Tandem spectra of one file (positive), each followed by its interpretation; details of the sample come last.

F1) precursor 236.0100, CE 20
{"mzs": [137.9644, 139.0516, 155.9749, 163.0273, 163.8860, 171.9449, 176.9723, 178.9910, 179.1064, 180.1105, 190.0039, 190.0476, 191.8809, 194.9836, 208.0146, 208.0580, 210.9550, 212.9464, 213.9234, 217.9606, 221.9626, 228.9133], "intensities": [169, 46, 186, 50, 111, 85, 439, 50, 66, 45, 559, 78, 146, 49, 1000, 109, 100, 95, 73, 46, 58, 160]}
Likely inorganic or metal-containing ion.

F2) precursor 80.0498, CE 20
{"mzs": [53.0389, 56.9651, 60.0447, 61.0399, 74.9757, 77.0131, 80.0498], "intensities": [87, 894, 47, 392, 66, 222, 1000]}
Composition C5H6N+; not identified further. Some main peaks are unassigned, so the spectrum may be mixed.

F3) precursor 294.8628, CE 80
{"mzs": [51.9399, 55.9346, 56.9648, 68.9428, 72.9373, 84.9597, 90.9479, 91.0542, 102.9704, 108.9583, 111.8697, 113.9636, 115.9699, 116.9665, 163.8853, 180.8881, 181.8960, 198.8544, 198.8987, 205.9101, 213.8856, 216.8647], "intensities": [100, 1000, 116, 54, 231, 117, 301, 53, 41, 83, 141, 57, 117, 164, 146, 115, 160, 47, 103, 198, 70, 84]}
Likely inorganic or metal-containing ion.

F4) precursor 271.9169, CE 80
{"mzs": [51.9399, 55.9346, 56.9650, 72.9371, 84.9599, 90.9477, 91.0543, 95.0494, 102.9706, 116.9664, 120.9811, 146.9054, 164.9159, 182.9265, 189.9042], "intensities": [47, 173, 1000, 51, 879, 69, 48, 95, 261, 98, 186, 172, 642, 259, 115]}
Likely inorganic or metal-containing ion.

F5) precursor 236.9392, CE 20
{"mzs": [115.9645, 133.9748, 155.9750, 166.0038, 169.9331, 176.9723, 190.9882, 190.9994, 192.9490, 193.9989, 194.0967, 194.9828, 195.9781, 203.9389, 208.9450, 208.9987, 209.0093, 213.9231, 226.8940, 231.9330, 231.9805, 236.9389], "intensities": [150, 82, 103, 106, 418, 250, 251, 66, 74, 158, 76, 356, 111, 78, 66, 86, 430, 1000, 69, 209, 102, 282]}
Likely inorganic or metal-containing ion.

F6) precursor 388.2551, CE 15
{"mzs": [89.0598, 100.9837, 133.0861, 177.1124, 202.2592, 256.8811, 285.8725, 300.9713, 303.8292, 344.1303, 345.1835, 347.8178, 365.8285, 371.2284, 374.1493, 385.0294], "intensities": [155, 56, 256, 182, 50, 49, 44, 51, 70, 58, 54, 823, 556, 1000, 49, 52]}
Tentative composition C16H38NO9+. This ion alone may not settle the call.
Peaks: 371.2284 C16H35O9+ | 177.1124 C8H17O4+ | 133.0861 C6H13O3+ | 89.0598 C4H9O2+

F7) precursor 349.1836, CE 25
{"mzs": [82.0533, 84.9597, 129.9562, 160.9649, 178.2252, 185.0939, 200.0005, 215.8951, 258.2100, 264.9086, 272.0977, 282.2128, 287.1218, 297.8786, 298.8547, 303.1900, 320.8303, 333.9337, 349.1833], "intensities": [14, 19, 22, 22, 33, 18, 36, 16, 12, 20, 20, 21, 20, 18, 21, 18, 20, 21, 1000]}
Composition C14H30NaO8+; not identified further. This ion alone may not settle the call.

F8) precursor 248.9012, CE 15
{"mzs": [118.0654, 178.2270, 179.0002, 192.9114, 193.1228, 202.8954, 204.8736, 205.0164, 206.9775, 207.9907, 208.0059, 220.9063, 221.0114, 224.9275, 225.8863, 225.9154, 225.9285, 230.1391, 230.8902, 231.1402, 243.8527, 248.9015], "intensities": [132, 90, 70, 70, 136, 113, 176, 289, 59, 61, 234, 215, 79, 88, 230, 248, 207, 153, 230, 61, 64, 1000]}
Losses from the precursor: H2O to 230.8902, CO to 220.9063, CH2O2 to 202.8954. No confident formula. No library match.

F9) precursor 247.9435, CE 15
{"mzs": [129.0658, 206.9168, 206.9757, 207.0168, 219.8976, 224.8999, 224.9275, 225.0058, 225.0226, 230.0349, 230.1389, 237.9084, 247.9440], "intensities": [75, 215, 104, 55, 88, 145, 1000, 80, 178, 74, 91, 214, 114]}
Likely inorganic or metal-containing ion.

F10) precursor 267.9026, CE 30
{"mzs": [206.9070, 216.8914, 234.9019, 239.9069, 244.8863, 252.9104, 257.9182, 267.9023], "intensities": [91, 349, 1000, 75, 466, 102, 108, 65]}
Likely inorganic or metal-containing ion.

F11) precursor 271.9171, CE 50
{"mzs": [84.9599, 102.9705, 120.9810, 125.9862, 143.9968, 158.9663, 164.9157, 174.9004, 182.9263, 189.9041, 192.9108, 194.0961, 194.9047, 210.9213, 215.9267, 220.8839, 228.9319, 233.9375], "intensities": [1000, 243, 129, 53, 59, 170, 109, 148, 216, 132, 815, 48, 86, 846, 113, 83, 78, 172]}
Likely inorganic or metal-containing ion. This scan alone may not settle the call.

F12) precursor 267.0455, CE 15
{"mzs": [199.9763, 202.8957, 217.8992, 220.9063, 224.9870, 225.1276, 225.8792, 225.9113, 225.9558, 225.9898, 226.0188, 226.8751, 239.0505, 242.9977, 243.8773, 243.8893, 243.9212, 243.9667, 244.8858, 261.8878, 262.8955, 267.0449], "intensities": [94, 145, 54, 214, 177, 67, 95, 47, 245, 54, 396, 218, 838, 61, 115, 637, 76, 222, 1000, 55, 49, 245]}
Likely inorganic or metal-containing ion.

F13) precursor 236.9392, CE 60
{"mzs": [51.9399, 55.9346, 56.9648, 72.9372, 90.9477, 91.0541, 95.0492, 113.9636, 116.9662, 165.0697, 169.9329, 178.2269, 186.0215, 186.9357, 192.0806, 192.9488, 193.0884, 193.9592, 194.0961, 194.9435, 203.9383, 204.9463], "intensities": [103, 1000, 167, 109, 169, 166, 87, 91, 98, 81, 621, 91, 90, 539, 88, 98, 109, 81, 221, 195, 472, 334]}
Likely inorganic or metal-containing ion.

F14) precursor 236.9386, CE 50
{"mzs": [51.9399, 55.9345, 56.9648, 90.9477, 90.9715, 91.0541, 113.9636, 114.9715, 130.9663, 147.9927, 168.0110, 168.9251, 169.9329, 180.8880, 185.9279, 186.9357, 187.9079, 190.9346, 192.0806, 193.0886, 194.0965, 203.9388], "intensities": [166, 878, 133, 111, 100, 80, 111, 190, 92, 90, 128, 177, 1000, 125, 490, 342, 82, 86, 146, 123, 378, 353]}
Likely inorganic or metal-containing ion. This scan alone may not settle the call.

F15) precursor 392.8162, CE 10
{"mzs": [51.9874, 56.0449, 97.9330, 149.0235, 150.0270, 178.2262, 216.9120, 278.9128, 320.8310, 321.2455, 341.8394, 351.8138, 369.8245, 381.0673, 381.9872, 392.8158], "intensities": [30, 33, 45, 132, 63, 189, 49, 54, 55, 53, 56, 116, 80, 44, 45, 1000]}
Likely inorganic or metal-containing ion. This scan alone may not settle the call.

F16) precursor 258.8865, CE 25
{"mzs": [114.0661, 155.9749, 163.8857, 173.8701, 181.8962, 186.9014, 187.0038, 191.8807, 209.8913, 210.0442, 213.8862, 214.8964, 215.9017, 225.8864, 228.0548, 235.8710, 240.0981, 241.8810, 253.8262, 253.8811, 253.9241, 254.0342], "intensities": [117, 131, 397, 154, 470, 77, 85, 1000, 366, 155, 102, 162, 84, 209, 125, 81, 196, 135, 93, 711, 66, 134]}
Likely inorganic or metal-containing ion.

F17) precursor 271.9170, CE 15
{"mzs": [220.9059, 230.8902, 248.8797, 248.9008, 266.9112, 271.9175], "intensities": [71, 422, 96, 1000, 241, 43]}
Likely inorganic or metal-containing ion.

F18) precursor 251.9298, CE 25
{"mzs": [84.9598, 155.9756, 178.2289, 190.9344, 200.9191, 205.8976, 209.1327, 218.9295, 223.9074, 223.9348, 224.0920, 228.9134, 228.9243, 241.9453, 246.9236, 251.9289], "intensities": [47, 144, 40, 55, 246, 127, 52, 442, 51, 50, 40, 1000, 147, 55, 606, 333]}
Likely inorganic or metal-containing ion.

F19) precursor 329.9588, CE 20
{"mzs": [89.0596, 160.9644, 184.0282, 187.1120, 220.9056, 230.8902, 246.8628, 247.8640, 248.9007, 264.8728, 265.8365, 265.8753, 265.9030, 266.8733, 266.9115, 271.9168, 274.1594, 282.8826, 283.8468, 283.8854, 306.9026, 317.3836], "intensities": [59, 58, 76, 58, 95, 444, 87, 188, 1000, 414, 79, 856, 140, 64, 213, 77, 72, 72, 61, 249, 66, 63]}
Likely inorganic or metal-containing ion.

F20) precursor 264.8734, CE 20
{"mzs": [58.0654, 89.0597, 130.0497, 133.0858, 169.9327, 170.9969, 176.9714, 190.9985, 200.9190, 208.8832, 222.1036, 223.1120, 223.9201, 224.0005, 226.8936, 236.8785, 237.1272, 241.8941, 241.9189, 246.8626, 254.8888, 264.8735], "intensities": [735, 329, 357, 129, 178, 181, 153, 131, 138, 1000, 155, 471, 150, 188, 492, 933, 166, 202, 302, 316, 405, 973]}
Losses from the precursor: H2O to 246.8626, CO to 236.8785. Fragments with one fitting formula: 58.0654 C3H8N+. No confident formula. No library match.

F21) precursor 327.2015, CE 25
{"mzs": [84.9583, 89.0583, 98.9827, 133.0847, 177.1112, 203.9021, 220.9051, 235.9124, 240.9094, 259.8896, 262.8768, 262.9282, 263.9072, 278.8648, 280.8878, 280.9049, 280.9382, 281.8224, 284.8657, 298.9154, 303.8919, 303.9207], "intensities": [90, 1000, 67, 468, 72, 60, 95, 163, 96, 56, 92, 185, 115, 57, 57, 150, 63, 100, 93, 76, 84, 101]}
Tentative composition C14H31O8+.

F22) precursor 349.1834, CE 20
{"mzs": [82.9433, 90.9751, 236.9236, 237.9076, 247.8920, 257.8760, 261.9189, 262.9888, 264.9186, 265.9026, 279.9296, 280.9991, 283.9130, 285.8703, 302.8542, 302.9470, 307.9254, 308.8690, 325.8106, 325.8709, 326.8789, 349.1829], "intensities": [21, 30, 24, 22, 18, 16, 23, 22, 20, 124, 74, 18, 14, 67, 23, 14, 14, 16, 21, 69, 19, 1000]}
Tentative composition C14H30NaO8+. This ion alone may not settle the call.

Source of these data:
Source given for the study: Homo sapiens
Dataset: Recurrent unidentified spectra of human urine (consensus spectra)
